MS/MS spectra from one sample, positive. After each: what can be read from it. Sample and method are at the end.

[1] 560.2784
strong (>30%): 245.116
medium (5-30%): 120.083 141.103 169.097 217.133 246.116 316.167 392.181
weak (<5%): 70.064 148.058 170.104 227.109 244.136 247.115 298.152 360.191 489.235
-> [M+H]+ of C27H37N5O8; probably CC(N)C(=O)N1CCCC1C(=O)NC(Cc1ccccc1)C(=O)N1CCCC1C(=O)NC(CCC(=O)O)C(=O)O or a near isomer. tR 143 s.
Peak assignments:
  70.064 = C4H8N+
  120.083 = C8H10N+
  141.103 = C7H13N2O+
  169.097 = C8H13N2O2+
  217.133 = C13H17N2O+
Structure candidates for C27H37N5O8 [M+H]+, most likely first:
  CC(N)C(=O)N1CCCC1C(=O)NC(Cc1ccccc1)C(=O)N1CCCC1C(=O)NC(CCC(=O)O)C(=O)O, p=0.76
  other, p=0.24

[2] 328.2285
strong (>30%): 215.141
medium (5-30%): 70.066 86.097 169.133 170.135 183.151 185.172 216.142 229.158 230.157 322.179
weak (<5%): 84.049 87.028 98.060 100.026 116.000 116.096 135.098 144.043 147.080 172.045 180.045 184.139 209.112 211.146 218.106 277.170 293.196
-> Ion formula probably C21H30NO2+. This spectrum alone may not be enough to confirm it. tR 137 s.
Peak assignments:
  70.066 = C4H8N+
  86.097 = C5H12N+
  215.141 = C15H19O+
  229.158 = C16H21O+
Structure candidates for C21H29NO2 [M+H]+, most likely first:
  1-hydroxy-3-methyl-2-[(E)-undec-2-enyl]quinolin-4-one, CCCCCCCCC=CCc1c(C)c(=O)c2ccccc2n1O, p=0.06
  CCCCCCC=CCCCCc1cc(O)c2ccccc2[n+]1[O-] (in silico), p=0.06
  other, p=0.88

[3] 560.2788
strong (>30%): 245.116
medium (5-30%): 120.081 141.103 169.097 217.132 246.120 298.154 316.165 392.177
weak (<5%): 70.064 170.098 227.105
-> [M+H]+ of C27H37N5O8; probably CC(N)C(=O)N1CCCC1C(=O)NC(Cc1ccccc1)C(=O)N1CCCC1C(=O)NC(CCC(=O)O)C(=O)O or a near isomer. Class: Polypeptides. tR 145 s.
Peak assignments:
  120.081 = C8H10N+
  141.103 = C7H13N2O+
  169.097 = C8H13N2O2+
Structure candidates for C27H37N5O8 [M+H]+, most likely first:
  CC(N)C(=O)N1CCCC1C(=O)NC(Cc1ccccc1)C(=O)N1CCCC1C(=O)NC(CCC(=O)O)C(=O)O, p=0.78
  other, p=0.22

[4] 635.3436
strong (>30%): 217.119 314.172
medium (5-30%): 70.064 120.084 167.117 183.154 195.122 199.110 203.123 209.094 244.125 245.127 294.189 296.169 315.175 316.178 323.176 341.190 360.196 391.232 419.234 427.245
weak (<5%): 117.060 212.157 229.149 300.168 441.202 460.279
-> Ion formula probably C30H47N6O9+. A better scan would help confirm this. tR 142 s.
Peak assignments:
  70.064 = C4H8N+
  167.117 = C9H15N2O+
  203.123 = C6H15N6O2+
  244.125 = C5H18N5O6+
  419.234 = C19H35N2O8+

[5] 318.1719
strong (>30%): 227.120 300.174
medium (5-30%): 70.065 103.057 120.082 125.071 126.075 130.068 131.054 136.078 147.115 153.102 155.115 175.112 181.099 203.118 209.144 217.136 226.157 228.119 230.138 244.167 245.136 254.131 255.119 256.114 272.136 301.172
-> Ion formula probably C18H24NO4+. A better scan would help confirm this. Some main peaks are unassigned, so the spectrum may be mixed. tR 133 s.

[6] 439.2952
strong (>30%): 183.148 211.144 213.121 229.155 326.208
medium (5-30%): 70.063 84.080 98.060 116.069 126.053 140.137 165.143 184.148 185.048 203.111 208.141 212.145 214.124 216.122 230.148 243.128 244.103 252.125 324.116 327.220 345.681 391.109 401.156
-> Ion C22H39N4O5+, likely [M+H]+ of C22H38N4O5; structure open. A better scan would help confirm this. tR 144 s.
Peak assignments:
  84.080 = C5H10N+
  98.060 = C5H8NO+
  183.148 = C10H19N2O+
  211.144 = C11H19N2O2+
  212.145 = C15H18N+
  216.122 = C10H18NO4+
  229.155 = C11H21N2O3+
  230.148 = C10H20N3O3+
  252.125 = C13H18NO4+
  327.220 = C19H27N4O+

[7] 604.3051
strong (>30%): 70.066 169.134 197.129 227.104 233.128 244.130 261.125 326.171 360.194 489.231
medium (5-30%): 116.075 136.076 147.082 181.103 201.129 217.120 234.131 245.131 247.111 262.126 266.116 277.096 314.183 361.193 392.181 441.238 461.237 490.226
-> Tentatively beta-casochemotide-1, CC(C)C(NC(=O)C1CCCN1C(=O)C(N)Cc1ccc(O)cc1)C(=O)NC(CCC(=O)O)C(=O)N1CCCC1C(=O)O or a related isomer (C29H41N5O9, [M+H]+). A better scan would help confirm this. tR 135 s.
Peak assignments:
  70.066 = C4H8N+
  136.076 = C8H10NO+
  147.082 = C10H11O+
  169.134 = C9H17N2O+
  181.103 = C14H13+
  197.129 = C10H17N2O2+
  201.129 = C14H17O+
  217.120 = C9H17N2O4+
  233.128 = C13H17N2O2+
  244.130 = C10H18N3O4+
  247.111 = C18H15O+
  461.237 = C23H33N4O6+
  489.231 = C24H33N4O7+
  490.226 = C23H32N5O7+
Structure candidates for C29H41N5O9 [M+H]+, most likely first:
  beta-casochemotide-1, CC(C)C(NC(=O)C1CCCN1C(=O)C(N)Cc1ccc(O)cc1)C(=O)NC(CCC(=O)O)C(=O)N1CCCC1C(=O)O, p=0.37
  other, p=0.63

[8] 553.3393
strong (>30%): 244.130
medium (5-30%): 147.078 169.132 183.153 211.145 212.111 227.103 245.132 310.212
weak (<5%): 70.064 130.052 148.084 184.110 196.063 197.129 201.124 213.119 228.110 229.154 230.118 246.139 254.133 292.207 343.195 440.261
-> Tentatively CC(C)CC(N)C(=O)N1CCCC1C(=O)NC(C(=O)N1CCCC1C(=O)NC(CCC(N)=O)C(=O)O)C(C)C or a related isomer (C26H44N6O7, [M+H]+). tR 131 s.
Peak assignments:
  147.078 = C5H11N2O3+
  211.145 = C11H19N2O2+
  244.130 = C10H18N3O4+
Structure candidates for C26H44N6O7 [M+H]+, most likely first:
  CC(C)CC(N)C(=O)N1CCCC1C(=O)NC(C(=O)N1CCCC1C(=O)NC(CCC(N)=O)C(=O)O)C(C)C, p=0.52
  CCC(C)C(N)C(=O)N1CCCC1C(=O)NC(C(=O)N1CCCC1C(=O)NC(CCC(N)=O)C(=O)O)C(C)C (in silico), p=0.07
  other, p=0.41

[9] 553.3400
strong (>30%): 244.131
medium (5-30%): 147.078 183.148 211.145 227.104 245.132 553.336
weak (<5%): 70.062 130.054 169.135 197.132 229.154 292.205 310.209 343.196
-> Tentatively CC(C)CC(N)C(=O)N1CCCC1C(=O)NC(C(=O)N1CCCC1C(=O)NC(CCC(N)=O)C(=O)O)C(C)C or a related isomer (C26H44N6O7, [M+H]+). tR 133 s.
Peak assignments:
  147.078 = C5H11N2O3+
  183.148 = C10H19N2O+
  211.145 = C11H19N2O2+
  553.336 = C26H45N6O7+ precursor
Structure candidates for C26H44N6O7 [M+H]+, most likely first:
  CC(C)CC(N)C(=O)N1CCCC1C(=O)NC(C(=O)N1CCCC1C(=O)NC(CCC(N)=O)C(=O)O)C(C)C, p=0.51
  CCC(C)C(N)C(=O)N1CCCC1C(=O)NC(C(=O)N1CCCC1C(=O)NC(CCC(N)=O)C(=O)O)C(C)C (in silico), p=0.04
  other, p=0.45

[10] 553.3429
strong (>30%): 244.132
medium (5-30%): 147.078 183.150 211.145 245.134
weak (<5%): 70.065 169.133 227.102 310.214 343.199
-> Tentatively CC(C)CC(N)C(=O)N1CCCC1C(=O)NC(C(=O)N1CCCC1C(=O)NC(CCC(N)=O)C(=O)O)C(C)C or a related isomer (C26H44N6O7, [M+H]+). tR 137 s.
Peak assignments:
  147.078 = C5H11N2O3+
  169.133 = C9H17N2O+
  183.150 = C10H19N2O+
  211.145 = C11H19N2O2+
Structure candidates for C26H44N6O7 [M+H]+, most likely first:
  CC(C)CC(N)C(=O)N1CCCC1C(=O)NC(C(=O)N1CCCC1C(=O)NC(CCC(N)=O)C(=O)O)C(C)C, p=0.54
  CCC(C)C(N)C(=O)N1CCCC1C(=O)NC(C(=O)N1CCCC1C(=O)NC(CCC(N)=O)C(=O)O)C(C)C (in silico), p=0.07
  other, p=0.39

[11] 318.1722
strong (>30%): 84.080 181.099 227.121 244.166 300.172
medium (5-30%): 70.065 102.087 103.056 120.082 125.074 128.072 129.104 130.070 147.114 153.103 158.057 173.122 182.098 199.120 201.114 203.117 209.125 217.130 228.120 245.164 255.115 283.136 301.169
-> Ion formula probably C18H24NO4+. A better scan would help confirm this. Some main peaks are unassigned, so the spectrum may be mixed. tR 131 s.

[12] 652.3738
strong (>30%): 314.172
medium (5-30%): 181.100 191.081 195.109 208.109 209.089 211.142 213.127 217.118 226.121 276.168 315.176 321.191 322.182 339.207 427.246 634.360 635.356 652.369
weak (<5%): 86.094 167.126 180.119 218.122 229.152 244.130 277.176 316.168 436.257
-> Ion C30H50N7O9+, likely [M+H]+ of C30H49N7O9; structure open. Class: Polypeptides. tR 131 s.
Peak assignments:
  181.100 = C14H13+
  191.081 = C10H11N2O2+
  195.109 = C5H15N4O4+
  209.089 = C5H13N4O5+
  213.127 = C15H17O+
  229.152 = C11H21N2O3+
  634.360 = C30H48N7O8+
  652.369 = C30H50N7O9+ precursor
Structure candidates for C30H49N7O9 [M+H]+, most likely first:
  CC(C)CC(NC(=O)C1CCCN1C(=O)C(N)CCC(N)=O)C(=O)N1CCCC1C(=O)N1CCCC1C(=O)NC(C(=O)O)C(C)O (in silico), p=0.13
  other, p=0.87

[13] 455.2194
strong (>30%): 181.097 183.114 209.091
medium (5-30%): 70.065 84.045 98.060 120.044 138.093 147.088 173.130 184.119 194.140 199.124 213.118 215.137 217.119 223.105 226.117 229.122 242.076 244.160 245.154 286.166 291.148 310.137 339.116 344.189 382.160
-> Ion formula probably C20H31N4O8+. A better scan would help confirm this. tR 133 s.
Peak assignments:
  70.065 = C4H8N+
  84.045 = C4H6NO+
  98.060 = C5H8NO+
  120.044 = C7H6NO+
  138.093 = C8H12NO+
  147.088 = C4H11N4O2+
  173.130 = C8H17N2O2+
  181.097 = C9H13N2O2+
  183.114 = C9H15N2O2+
  194.140 = C8H20NO4+
  199.124 = C13H15N2+
  209.091 = C10H13N2O3+
  213.118 = C5H17N4O5+
  215.137 = C10H19N2O3+
  217.119 = C9H17N2O4+
  223.105 = C6H15N4O5+
  226.117 = C10H16N3O3+
  229.122 = C15H17O2+
  242.076 = C9H12N3O5+
  245.154 = C16H21O2+
  286.166 = C14H24NO5+
  339.116 = C15H19N2O7+
  382.160 = C17H24N3O7+
Structure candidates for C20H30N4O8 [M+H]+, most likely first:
  CC(C)C(NC(=O)C1CCCN1C(=O)C(CCC(=O)O)NC(=O)C1CCC(=O)N1)C(=O)O (in silico), p=0.14
  other, p=0.86

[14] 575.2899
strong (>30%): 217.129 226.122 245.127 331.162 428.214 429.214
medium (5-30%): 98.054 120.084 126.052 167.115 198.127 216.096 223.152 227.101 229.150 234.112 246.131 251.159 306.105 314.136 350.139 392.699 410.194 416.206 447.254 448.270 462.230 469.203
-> Tentatively NC(=O)CCC(NC(=O)C1CCCN1C(=O)C1CCCN1C(=O)C(N)Cc1ccccc1)C(=O)NC(CO)C(=O)O or a related isomer (C27H38N6O8, [M+H]+). A better scan would help confirm this. tR 134 s.
Peak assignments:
  167.115 = C4H15N4O3+
  198.127 = C14H16N+
  217.129 = C8H17N4O3+
  226.122 = C15H16NO+
  234.112 = C13H16NO3+
  350.139 = C21H20NO4+
  429.214 = C22H29N4O5+
  462.230 = C22H32N5O6+
Structure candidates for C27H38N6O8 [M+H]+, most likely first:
  NC(=O)CCC(NC(=O)C1CCCN1C(=O)C1CCCN1C(=O)C(N)Cc1ccccc1)C(=O)NC(CO)C(=O)O, p=0.61
  other, p=0.39

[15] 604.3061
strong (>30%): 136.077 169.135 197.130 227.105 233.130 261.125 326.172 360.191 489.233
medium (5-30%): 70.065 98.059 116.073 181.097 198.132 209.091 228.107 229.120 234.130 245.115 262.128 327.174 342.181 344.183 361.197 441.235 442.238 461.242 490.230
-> [M+H]+ of C29H41N5O9; probably beta-casochemotide-1, CC(C)C(NC(=O)C1CCCN1C(=O)C(N)Cc1ccc(O)cc1)C(=O)NC(CCC(=O)O)C(=O)N1CCCC1C(=O)O or a near isomer. tR 139 s.
Peak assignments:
  70.065 = C4H8N+
  98.059 = C5H8NO+
  136.077 = C8H10NO+
  169.135 = C9H17N2O+
  181.097 = C9H13N2O2+
  209.091 = C10H13N2O3+
  234.130 = C17H16N+
  489.233 = C24H33N4O7+
Structure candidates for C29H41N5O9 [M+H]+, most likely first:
  beta-casochemotide-1, CC(C)C(NC(=O)C1CCCN1C(=O)C(N)Cc1ccc(O)cc1)C(=O)NC(CCC(=O)O)C(=O)N1CCCC1C(=O)O, p=0.74
  other, p=0.26

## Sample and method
Species: Pseudomonas aeruginosa
MS platform: microTOF LC
Strain: PA14
Extract: ethyl acetate/methanol
Genotype: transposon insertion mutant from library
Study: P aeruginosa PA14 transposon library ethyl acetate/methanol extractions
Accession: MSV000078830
